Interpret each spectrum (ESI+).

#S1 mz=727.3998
155.080:79 186.124:131[C8H16N3O2+] 197.128:44[C10H17N2O2+] 203.103:32 214.119:51[C9H16N3O3+] 215.135:52 217.117:43 226.118:31 229.157:78 230.115:51 243.132:55 244.127:116 256.124:57[C6H18N5O6+] 284.125:556 285.128:55 311.170:33 314.171:36 315.167:106 316.166:37 360.198:30 369.212:160 397.208:370 398.209:112 496.274:56 497.238:44 514.287:999 515.290:206 516.297:34 610.315:52 727.401:71[precursor]
Call: Best ion formula, uncertain: C32H55N8O11+. Estimated probability 0.88. Retention 3.2 min.

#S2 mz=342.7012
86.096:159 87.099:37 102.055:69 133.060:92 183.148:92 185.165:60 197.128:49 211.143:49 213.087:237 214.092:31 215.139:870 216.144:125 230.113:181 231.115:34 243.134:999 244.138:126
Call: Low-mass fragments fit 102.055 C4H8NO2+, 86.096 C5H12N+. Commonly read as 86.096 (leucine or isoleucine immonium), though other structures fit. No formula scored well. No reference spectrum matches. Retention 3.2 min.

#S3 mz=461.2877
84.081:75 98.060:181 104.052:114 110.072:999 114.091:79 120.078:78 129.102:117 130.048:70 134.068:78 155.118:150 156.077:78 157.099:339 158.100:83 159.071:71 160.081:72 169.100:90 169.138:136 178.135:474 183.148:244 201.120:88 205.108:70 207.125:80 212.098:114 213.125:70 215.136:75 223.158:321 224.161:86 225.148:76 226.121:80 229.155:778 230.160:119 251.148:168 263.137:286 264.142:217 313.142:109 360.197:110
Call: Low-mass fragments fit 84.081 C5H10N+. No formula scored well. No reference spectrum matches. Retention 3.2 min.

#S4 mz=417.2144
86.098:52[C5H12N+] 110.070:41[C5H8N3+] 116.071:150[C5H10NO2+] 120.059:48 120.081:167[C8H10N+] 127.087:999[C6H11N2O+] 127.129:32 128.090:55 129.103:98[C6H13N2O+] 130.053:48 130.085:51[C6H12NO2+] 132.079:42 135.076:40 153.036:36 155.080:435[C7H11N2O2+] 157.130:32 167.083:41[C8H11N2O2+] 170.095:35 180.078:48[C8H10N3O2+] 182.126:34 184.096:36 197.104:34 197.123:45[C5H17N4O4+] 200.145:36 217.135:68[C13H17N2O+] 229.104:43 248.175:34 251.147:41 259.140:75[C10H19N4O4+] 263.139:64[C14H19N2O3+] 268.141:35 274.153:30 291.122:37 303.159:44 317.064:37
Call: Best ion formula, uncertain: C21H29N4O5+. Estimated probability 0.58. Retention 3.2 min.
Structure candidates for C21H28N4O5 [M+H]+, most likely first: NC(Cc1ccccc1)C(=O)N1CCCC1C(=O)NCC(=O)N1CCCC1C(=O)O, p=6% | NCC(=O)N1CCCC1C(=O)NC(Cc1ccccc1)C(=O)N1CCCC1C(=O)O (in silico), p=5% | NCC(=O)N1CCCC1C(=O)N1CCCC1C(=O)NC(Cc1ccccc1)C(=O)O (in silico), p=3% | CC=C(NC(=O)C(C)N)C(=O)NC(Cc1ccccc1)C(=O)N1CCCC1C(=O)O (in silico), p=3% | other, p=83%

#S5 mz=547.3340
87.043:87[C4H7O2+] 89.059:331[C4H9O2+] 90.065:39 120.079:38 131.070:62[C6H11O3+] 133.086:999[C6H13O3+] 134.089:102 159.100:39 175.097:61[C8H15O4+] 177.112:320[C8H17O4+] 178.115:34 181.100:34 183.148:61 186.123:38 217.136:36 221.136:53[C10H21O5+] 229.157:63[C16H21O+] 244.170:33 245.112:32 300.148:32 547.332:30[precursor]
Call: Likely dodecaethylene glycol, OCCOCCOCCOCCOCCOCCOCCOCCOCCOCCOCCOCCO (C24H50O13, [M+H]+). Likely class: Organooxygen compounds. Estimated probability 0.84. Retention 3.2 min.
Structure candidates for C24H50O13 [M+H]+, most likely first: dodecaethylene glycol, OCCOCCOCCOCCOCCOCCOCCOCCOCCOCCOCCOCCO, p=84% | other, p=16%

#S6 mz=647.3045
116.073:39 120.080:34 136.076:459[C8H10NO+] 137.083:46[C6H9N4+] 155.080:45 169.130:54 183.150:67[C10H19N2O+] 185.096:49[C13H13O+] 203.103:999 204.105:95 211.108:33 215.140:129[C10H19N2O3+] 216.097:50[C8H14N3O4+] 217.128:34 227.103:83 230.110:82 243.135:60 244.131:48 245.120:46 253.126:44 256.146:61[C15H18N3O+] 261.122:60 266.120:43[C17H16NO2+] 282.140:99[C8H20N5O6+] 284.120:33 314.168:36 321.161:41 326.167:77 332.151:36 348.153:32 399.205:33 441.242:64 445.203:53 447.223:101 448.223:75 472.279:42
Call: Likely formula C30H42N6O10 ([M+H]+, ion C30H43N6O10+). Likely class: Polypeptides. This scan alone may not settle the call. Estimated probability 0.88. Retention 3.3 min.
Structure candidates for C30H42N6O10 [M+H]+, most likely first: CC(NC(=O)C(NC(=O)C1CCC(=O)N1)C(C)C)C(=O)NC(Cc1ccc(O)cc1)C(=O)N1CCCC1C(=O)NC(CO)C(=O)O (in silico), p=14% | other, p=86%

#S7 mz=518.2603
102.056:42[C4H8NO2+] 120.078:55 129.102:71[C6H13N2O+] 134.070:44 148.114:32 167.082:46 169.134:46[C9H17N2O+] 179.121:35 188.070:41 195.074:32 213.087:45 215.090:55 227.117:44 229.119:44 229.153:56 243.081:49 244.135:41[C15H18NO2+] 273.095:31 278.179:33 284.115:47 306.105:710 307.106:66 373.182:94[C17H26N4NaO4+] 374.191:51 390.200:61 418.203:33 419.189:999 420.193:199 421.195:51 473.232:33 501.237:36 518.256:969[precursor]
Call: Likely formula C23H37N5O7 ([M+Na]+, ion C23H37N5NaO7+). This scan alone may not settle the call. Estimated probability 0.92. Retention 3.3 min.

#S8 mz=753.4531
147.078:82[C5H11N2O3+] 167.079:46 169.134:108[C9H17N2O+] 184.106:110 197.128:46[C10H17N2O2+] 201.125:185[C9H17N2O3+] 203.066:54 211.146:62 212.104:582[C9H14N3O3+] 217.117:58 227.103:47 229.154:642 230.114:84 230.158:102 244.130:999 245.128:155 296.205:41 310.217:67 314.167:39 314.209:68 316.191:36 329.177:50 338.215:36 343.194:50 351.201:47 377.215:46 411.263:117 412.250:38 423.220:38 440.251:690 441.252:160 482.221:41 482.337:44 510.329:106 527.246:88[C22H35N6O9+] 553.334:100
Call: Likely formula C35H60N8O10 ([M+H]+, ion C35H61N8O10+). Estimated probability 0.80. Retention 3.3 min.

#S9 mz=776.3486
136.076:93[C8H10NO+] 185.158:63 186.121:60 197.128:80[C10H17N2O2+] 203.103:999 204.110:77[C6H14N5O3+] 213.109:64 213.129:66 214.120:66[C9H16N3O3+] 217.126:71 225.124:131[C11H17N2O3+] 229.133:60[C14H17N2O+] 230.115:298 230.162:91[C9H20N5O2+] 243.133:61 244.130:151 245.118:236 246.108:69 312.157:63 318.131:82 340.153:283 341.147:76 357.156:80 358.184:64 365.195:62 366.162:136 383.191:145 411.184:502 412.196:118 413.206:75 441.217:65 488.245:80 489.240:88 574.240:97 575.250:69 774.380:65
Call: Likely formula C35H49N7O13 ([M+H]+, ion C35H50N7O13+). Likely class: Polypeptides. This scan alone may not settle the call. Estimated probability 0.88. Retention 3.3 min.

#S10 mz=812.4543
86.095:98[C5H12N+] 197.128:118 214.155:142 225.123:129[C11H17N2O3+] 229.159:141[C16H21O+] 230.114:853 231.113:140[C13H15N2O2+] 242.151:341[C11H20N3O3+] 243.133:167 244.128:138 329.179:340 341.220:136 353.186:144 354.167:177 356.216:100 359.158:229 360.139:82 371.195:611 372.195:135 439.253:107 440.255:94 455.286:117 456.283:131 466.274:81 467.250:266 468.256:85 470.259:253 484.274:831 485.277:228 555.345:107 556.356:93 565.343:133 566.315:177 583.345:999 584.343:336 812.460:205[precursor]
Call: Likely formula C36H61N9O12 ([M+H]+, ion C36H62N9O12+). Estimated probability 0.74. Retention 3.3 min.

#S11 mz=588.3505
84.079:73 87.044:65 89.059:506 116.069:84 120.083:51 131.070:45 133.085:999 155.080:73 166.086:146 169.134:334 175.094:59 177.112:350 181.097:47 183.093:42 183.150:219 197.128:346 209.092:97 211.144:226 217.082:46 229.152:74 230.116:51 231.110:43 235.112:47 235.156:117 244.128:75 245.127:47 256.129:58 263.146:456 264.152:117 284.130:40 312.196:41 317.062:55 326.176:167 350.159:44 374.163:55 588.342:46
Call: Low-mass fragments fit 116.069 C5H10NO2+, 89.059 C4H9O2+, 87.044 C4H7O2+, 84.079 C5H10N+. Commonly read as 89.059 (polyethylene glycol unit), though other structures fit. No formula scored well. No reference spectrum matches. Retention 3.3 min.

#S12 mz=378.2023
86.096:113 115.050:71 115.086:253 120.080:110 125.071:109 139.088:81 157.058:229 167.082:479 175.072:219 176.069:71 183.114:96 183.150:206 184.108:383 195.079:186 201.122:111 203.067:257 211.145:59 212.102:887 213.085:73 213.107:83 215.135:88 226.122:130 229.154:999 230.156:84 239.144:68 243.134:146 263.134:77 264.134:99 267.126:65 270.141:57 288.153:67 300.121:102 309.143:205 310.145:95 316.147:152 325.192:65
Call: Probably not a sample metabolite as such: magnesium adduct ion, MgC18H30N2O5+. Estimated probability 0.60. Retention 3.3 min.

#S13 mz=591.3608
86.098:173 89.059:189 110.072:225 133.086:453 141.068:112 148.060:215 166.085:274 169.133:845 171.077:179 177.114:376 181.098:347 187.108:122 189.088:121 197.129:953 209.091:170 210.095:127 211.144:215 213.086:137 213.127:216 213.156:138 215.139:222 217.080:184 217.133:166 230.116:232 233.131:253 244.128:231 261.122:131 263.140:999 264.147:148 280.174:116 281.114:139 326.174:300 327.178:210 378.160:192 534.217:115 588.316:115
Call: Low-mass fragments fit 89.059 C4H9O2+, 86.098 C5H12N+. Commonly read as 89.059 (polyethylene glycol unit), 86.098 (leucine or isoleucine immonium), though other structures fit. No formula scored well. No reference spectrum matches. Retention 3.3 min.

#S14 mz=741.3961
120.082:108[C8H10N+] 155.080:125 183.156:94 186.127:104[C13H16N+] 197.128:117 211.146:112 212.101:220 213.107:99 215.140:79[C10H19N2O3+] 217.134:132[C13H17N2O+] 226.145:84[C12H20NO3+] 229.154:404 230.114:999 230.160:87[C9H20N5O2+] 231.119:134 240.169:111 243.137:113 244.094:75 244.128:559 245.129:440 284.121:86 299.160:78 302.152:94 329.177:77 337.223:241 339.229:88 365.222:366 440.254:214 441.252:111 473.221:84 484.294:375 485.302:120 512.287:464 513.293:151 594.335:123 741.390:866[precursor]
Call: Best ion formula, uncertain: C36H53N8O9+. Estimated probability 0.58. Retention 3.3 min.
Structure candidates for C36H52N8O9 [M+H]+, most likely first: CCC(C)C(NC(=O)C1CCCN1C(=O)CNC(=O)C1CCCN1C(=O)C(N)Cc1ccccc1)C(=O)N1CCCC1C(=O)NC(CC(N)=O)C(=O)O, p=31% | other, p=69%

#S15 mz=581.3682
86.097:84[C5H12N+] 102.054:89 116.073:139 120.080:125[C8H10N+] 127.090:133 155.083:212[C7H11N2O2+] 167.084:114[C13H11+] 169.099:88[C8H13N2O2+] 169.133:325[C9H17N2O+] 185.091:118[C8H13N2O3+] 186.121:342 197.129:476[C10H17N2O2+] 201.120:150 207.113:108[C11H15N2O2+] 213.087:270 214.111:85 215.140:438[C10H19N2O3+] 217.085:155 217.131:117 226.120:136[C10H16N3O3+] 228.127:94 229.157:229 230.115:999 231.117:210 235.114:162 244.132:160 245.117:83 272.160:222[C12H22N3O4+] 284.121:224 310.211:151 314.147:117 367.229:124[C13H31N6O6+] 397.208:163[C18H29N4O6+] 453.202:87 534.217:196 581.374:181
Call: [M+H]+ of C28H48N6O7; a weak lead is CC(C)CC(NC(=O)C(NC(=O)C1CCCN1)C(C)C)C(=O)NCC(=O)N1CCCC1C(=O)NC(C(=O)O)C(C)C or something close to it. Estimated probability 0.50. Retention 3.4 min.
Structure candidates for C28H48N6O7 [M+H]+, most likely first: CC(C)CC(NC(=O)C(NC(=O)C1CCCN1)C(C)C)C(=O)NCC(=O)N1CCCC1C(=O)NC(C(=O)O)C(C)C, p=41% | other, p=59%

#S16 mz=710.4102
127.087:39 155.081:151[C7H11N2O2+] 169.133:125[C9H17N2O+] 181.097:41[C9H13N2O2+] 185.165:38 197.128:112[C10H17N2O2+] 199.108:117[C9H15N2O3+] 209.092:173[C10H13N2O3+] 215.139:999[C10H19N2O3+] 216.142:98 227.102:122 272.160:518 273.163:77 280.166:370[C14H22N3O3+] 281.169:47 308.160:224 310.212:88 326.170:311 327.175:40 367.235:54 385.244:252 386.246:46 393.249:281 394.251:72 411.258:86 421.244:206 422.247:40 439.254:284 440.256:64 468.284:43 478.266:254 479.270:81 496.276:245 497.278:63 692.396:60[C33H54N7O9+ loss of H2O] 710.408:466[precursor]
Call: [M+H]+ of C33H55N7O10; a weak lead is CC(C)CC(NC(=O)C(NC(=O)C1CCCN1C(=O)C(N)CCC(=O)O)C(C)C)C(=O)NCC(=O)N1CCCC1C(=O)NC(C(=O)O)C(C)C or something close to it. Likely class: Polypeptides. Estimated probability 0.66. Retention 3.4 min.
Structure candidates for C33H55N7O10 [M+H]+, most likely first: CC(C)CC(NC(=O)C(NC(=O)C1CCCN1C(=O)C(N)CCC(=O)O)C(C)C)C(=O)NCC(=O)N1CCCC1C(=O)NC(C(=O)O)C(C)C, p=66% | other, p=34%

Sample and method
Mass spectrometer: maXis
Sample metadata: setting: bioreactor; time: 12 h; treatment: Cholic acid
Title: Bile Acid Bioreactor Samples
MassIVE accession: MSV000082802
